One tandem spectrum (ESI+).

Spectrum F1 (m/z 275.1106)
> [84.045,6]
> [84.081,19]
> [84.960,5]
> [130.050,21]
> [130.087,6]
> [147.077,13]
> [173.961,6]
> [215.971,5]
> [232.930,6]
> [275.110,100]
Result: Tentative composition C11H16N4NaO3+. Another ion of the same compound would help confirm this. (p = 0.55). Observed at 38 s.
Peak formulas, by exact mass: 275.110: C11H16N4NaO3+ precursor; 147.077: C5H11N2O3+; 130.087: C6H12NO2+; 130.050: C5H8NO3+; 84.081: C5H10N+; 84.045: C4H6NO+
